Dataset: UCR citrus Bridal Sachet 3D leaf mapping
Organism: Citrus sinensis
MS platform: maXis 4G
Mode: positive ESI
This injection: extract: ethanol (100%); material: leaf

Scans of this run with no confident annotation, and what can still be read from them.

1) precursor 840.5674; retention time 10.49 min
**DOMINANT [30-100%]** 840.566 [precursor]
**INTERMEDIATE [5-30%]** 89.060 [C4H9O2+], 133.085, 233.189, 277.211, 823.543 [C42H79O15+ (loss of NH3)]
**MINOR [0-5%]** 131.072, 137.060 [C8H9O2+], 147.072, 163.116, 209.121, 221.138 [C10H21O5+], 275.243, 278.217, 306.127 [C23H16N+], 573.166, 703.350, 824.536 [C41H78NO15+ (loss of CH4)]
Assignment: Best ion formula, uncertain: C42H82NO15+. A better scan would help confirm this.

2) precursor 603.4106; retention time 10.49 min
**DOMINANT [30-100%]** 89.061 [C4H9O2+], 131.075, 133.084, 233.190, 277.216 [C18H29O2+], 603.409 [precursor]
**INTERMEDIATE [5-30%]** 147.085, 157.018, 196.111, 249.129, 253.147, 259.202 [C18H27O+], 278.220, 283.176 [C12H27O7+], 331.027, 363.253, 381.141, 491.285 [C24H43O10+ (loss of C8H16)]
Assignment: Best ion formula, uncertain: C32H59O10+.
Structure candidates for C32H58O10 [M+H]+, most likely first: Igepal CA, CC(C)(C)CC(C)(C)c1ccc(OCCOCCOCCOCCOCCOCCOCCOCCOCCO)cc1 0.19; CCCCCCCCc1ccc(OCCOCCOCCOCCOCCOCCOCCOCCOCCO)cc1 0.09; CCCCCCCCCCc1ccc(OC(O)COCCOCCOCCOCCOCCOCCOCCO)cc1 0.04; not listed 0.68

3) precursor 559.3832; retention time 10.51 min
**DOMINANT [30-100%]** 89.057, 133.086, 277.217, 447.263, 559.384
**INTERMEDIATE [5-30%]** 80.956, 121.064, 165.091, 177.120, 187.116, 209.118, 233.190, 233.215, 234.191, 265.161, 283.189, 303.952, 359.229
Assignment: Best ion formula, uncertain: C30H55O9+. A better scan would help confirm this.

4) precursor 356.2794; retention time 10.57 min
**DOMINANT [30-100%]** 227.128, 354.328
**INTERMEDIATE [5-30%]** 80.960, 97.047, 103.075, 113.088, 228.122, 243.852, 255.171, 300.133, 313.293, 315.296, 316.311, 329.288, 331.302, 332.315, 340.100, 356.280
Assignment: Best ion formula, uncertain: C20H38NO4+. A better scan would help confirm this. Much of the strong signal is not assigned to this ion.

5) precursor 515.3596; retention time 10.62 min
**DOMINANT [30-100%]** 89.059, 133.086, 177.109, 233.190, 277.218 [C18H29O2+], 403.234 [C20H35O8+ (loss of C8H16)], 515.355 [precursor]
**INTERMEDIATE [5-30%]** 121.064 [C8H9O+], 159.144, 165.086, 209.112, 211.141, 276.155, 278.224, 302.222, 315.169, 508.833, 509.341
Assignment: Best ion formula, uncertain: C28H51O8+. A better scan would help confirm this.
Structure candidates for C28H50O8 [M+H]+, most likely first: CC(C)(C)CC(C)(C)c1ccc(OCCOCCOCCOCCOCCOCCOCCO)cc1 0.15; CCCCCCCCc1ccc(OCCOCCOCCOCCOCCOCCOCCO)cc1 0.10; CCCCCC(C)(C)c1ccc(OCCOCCOCCOCCOCCOCCOCCO)cc1 0.04; CC(C)CCCCCOCCOCCOCCOCCOCCOCCOCCOc1ccccc1 0.03; not listed 0.68

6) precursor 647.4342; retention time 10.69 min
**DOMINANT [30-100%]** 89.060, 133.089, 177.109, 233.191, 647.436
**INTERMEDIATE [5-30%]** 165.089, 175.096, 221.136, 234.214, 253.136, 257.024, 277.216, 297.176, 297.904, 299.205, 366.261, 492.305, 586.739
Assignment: Best ion formula, uncertain: C34H63O11+.

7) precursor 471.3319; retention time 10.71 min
**DOMINANT [30-100%]** 89.058, 359.203 [C18H31O7+ (loss of C8H16)], 471.325 [precursor]
**INTERMEDIATE [5-30%]** 131.074, 133.084, 135.008, 147.080 [C10H11O+], 165.093, 172.991, 209.117 [C12H17O3+], 233.187, 277.216 [C18H29O2+ (loss of C8H18O5)], 349.188, 360.211, 408.754, 423.659, 435.277, 456.302
Assignment: Best ion formula, uncertain: C26H47O7+.
Structure candidates for C26H46O7 [M+H]+, most likely first: CCCCCCCCc1ccc(OCCOCCOCCOCCOCCOCCO)cc1 0.19; CC(C)(C)CC(C)(C)c1ccc(OCCOCCOCCOCCOCCOCCO)cc1 0.06; CCCCCCCCOCCOCCOCCOCCOCCOCCOc1ccccc1 0.05; CC(C)CCCCCc1ccccc1OCCOCCOCCOCCOCCOCCO 0.05; not listed 0.65

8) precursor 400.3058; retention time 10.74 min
**DOMINANT [30-100%]** 271.152 [C14H23O5+ (loss of C8H19N)], 383.278 [C22H39O5+ (loss of NH3)]
**INTERMEDIATE [5-30%]** 89.063, 90.062, 121.063 [C8H9O+], 133.085, 147.080 [C10H11O+], 165.090 [C10H13O2+], 207.117 [C16H15+ (loss of C6H27NO5)], 209.121, 233.182, 272.158, 379.779, 384.279, 385.288, 400.306 [precursor]
**MINOR [0-5%]** 183.112, 381.258
Assignment: Tentatively Triton X-45(n=4), CC(C)(C)CC(C)(C)c1ccc(OCCOCCOCCOCCO)cc1 (C22H38O5, [M+NH4]+). Class: Benzene and substituted derivatives.
Structure candidates for C22H38O5 [M+NH4]+, most likely first: Triton X-45(n=4), CC(C)(C)CC(C)(C)c1ccc(OCCOCCOCCOCCO)cc1 0.67; not listed 0.33

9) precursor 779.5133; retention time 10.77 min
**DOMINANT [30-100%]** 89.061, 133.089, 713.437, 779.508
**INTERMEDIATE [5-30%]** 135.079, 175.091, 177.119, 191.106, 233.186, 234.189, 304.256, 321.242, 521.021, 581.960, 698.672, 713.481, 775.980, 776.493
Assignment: Best ion formula, uncertain: C40H75O14+. Another ion of the same compound would help confirm this. Much of the strong signal is not assigned to this ion.

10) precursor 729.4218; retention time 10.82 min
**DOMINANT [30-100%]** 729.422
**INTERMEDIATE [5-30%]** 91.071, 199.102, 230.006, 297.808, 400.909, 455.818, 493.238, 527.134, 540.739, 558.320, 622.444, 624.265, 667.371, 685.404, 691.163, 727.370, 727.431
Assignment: Best ion formula, uncertain: C36H66KO12+. Another ion of the same compound would help confirm this.

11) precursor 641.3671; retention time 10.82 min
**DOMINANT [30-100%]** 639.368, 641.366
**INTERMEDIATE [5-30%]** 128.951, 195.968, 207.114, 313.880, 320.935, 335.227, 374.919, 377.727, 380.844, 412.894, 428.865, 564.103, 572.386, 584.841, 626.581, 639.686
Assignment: Ion formula C32H58KO10+; adduct and structure open. Another ion of the same compound would help confirm this.

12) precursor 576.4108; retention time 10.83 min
**DOMINANT [30-100%]** 559.382 [C30H55O9+ (loss of NH3)], 576.411 [precursor]
**INTERMEDIATE [5-30%]** 89.060 [C4H9O2+ (piece *CCOCCO)], 133.086, 233.190, 277.214 [C18H29O2+ (piece *CCOCCOc1ccc(C(C)(C)CC(C)(C)C)cc1)], 447.260 [C22H39O9+ (piece *c1ccc(OCCOCCOCCOCCOCCOCCOCCOCCO)cc1)], 560.386
**MINOR [0-5%]** 121.065 [C8H9O+], 147.080 [C10H11O+], 165.091 [C10H13O2+], 177.110 [C8H17O4+ (piece *CCOCCOCCOCCO)], 221.139 [C10H21O5+ (piece *CCOCCOCCOCCOCCO)], 234.192, 278.218, 321.242, 448.270, 561.394
Assignment: [M+NH4]+ of C30H54O9, probably Anapoe-X-114, CC(C)(C)CC(C)(C)c1ccc(OCCOCCOCCOCCOCCOCCOCCOCCO)cc1.
Structure candidates for C30H54O9 [M+NH4]+, most likely first: Anapoe-X-114, CC(C)(C)CC(C)(C)c1ccc(OCCOCCOCCOCCOCCOCCOCCOCCO)cc1 0.75; CCCCCCCCc1ccc(OCCOCCOCCOCCOCCOCCOCCOCCO)cc1 0.04; not listed 0.21

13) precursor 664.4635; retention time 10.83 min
**DOMINANT [30-100%]** 664.463 [precursor]
**INTERMEDIATE [5-30%]** 89.060 [C4H9O2+], 121.066 [C8H9O+], 133.086, 233.190, 277.216 [C18H29O2+], 647.435 [C34H63O11+ (loss of NH3)], 648.442
**MINOR [0-5%]** 87.045 [C4H7O2+], 147.080 [C10H11O+], 149.095 [C10H13O+], 165.091 [C10H13O2+], 177.113 [C8H17O4+], 209.116 [C12H17O3+], 234.194, 259.207 [C18H27O+], 278.218, 535.314 [C26H47O11+ (loss of C8H19N)]
Assignment: Tentatively Oxtoxynol-10, CC(C)(C)CC(C)(C)c1ccc(OCCOCCOCCOCCOCCOCCOCCOCCOCCOCCO)cc1 (C34H62O11, [M+NH4]+).
Structure candidates for C34H62O11 [M+NH4]+, most likely first: Oxtoxynol-10, CC(C)(C)CC(C)(C)c1ccc(OCCOCCOCCOCCOCCOCCOCCOCCOCCOCCO)cc1 0.59; CCCCCCCCc1ccc(OCCOCCOCCOCCOCCOCCOCCOCCOCCOCCO)cc1 0.10; CCCCCC(C)(C)c1ccc(OCCOCCOCCOCCOCCOCCOCCOCCOCCOCCO)cc1 0.04; not listed 0.27

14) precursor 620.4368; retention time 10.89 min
**DOMINANT [30-100%]** 620.437 [precursor]
**INTERMEDIATE [5-30%]** 133.085, 233.190, 277.217 [C18H29O2+], 603.410 [C32H59O10+ (loss of NH3)], 604.415
**MINOR [0-5%]** 89.061 [C4H9O2+], 121.064 [C8H9O+], 147.080 [C10H11O+], 165.090 [C10H13O2+], 177.112 [C8H17O4+], 209.116 [C12H17O3+], 221.135, 234.193, 278.220, 321.245, 491.283 [C24H43O10+ (loss of C8H19N)], 605.416
Assignment: Tentatively Igepal CA, CC(C)(C)CC(C)(C)c1ccc(OCCOCCOCCOCCOCCOCCOCCOCCOCCO)cc1 (C32H58O10, [M+NH4]+).
Structure candidates for C32H58O10 [M+NH4]+, most likely first: Igepal CA, CC(C)(C)CC(C)(C)c1ccc(OCCOCCOCCOCCOCCOCCOCCOCCOCCO)cc1 0.59; CCCCCCCCc1ccc(OCCOCCOCCOCCOCCOCCOCCOCCOCCO)cc1 0.13; not listed 0.28

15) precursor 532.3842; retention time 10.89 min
**DOMINANT [30-100%]** 515.358 [C28H51O8+ (loss of NH3)], 532.384 [precursor]
**INTERMEDIATE [5-30%]** 89.061, 121.066, 133.085, 147.082, 165.091 [C10H13O2+], 177.112, 233.190, 277.215 [C18H29O2+ (piece *CCOCCOc1ccc(C(C)(C)CC(C)(C)C)cc1)], 403.234 [C20H35O8+ (piece *c1ccc(OCCOCCOCCOCCOCCOCCOCCO)cc1)], 516.363
**MINOR [0-5%]** 209.119, 221.137, 253.142 [C14H21O4+], 278.224, 321.239, 404.236
Assignment: [M+NH4]+ of C28H50O8, probably CC(C)(C)CC(C)(C)c1ccc(OCCOCCOCCOCCOCCOCCOCCO)cc1. Class: Benzene and substituted derivatives.
Structure candidates for C28H50O8 [M+NH4]+, most likely first: CC(C)(C)CC(C)(C)c1ccc(OCCOCCOCCOCCOCCOCCOCCO)cc1 0.75; CCCCCC(C)(C)c1ccc(OCCOCCOCCOCCOCCOCCOCCO)cc1 0.04; not listed 0.21
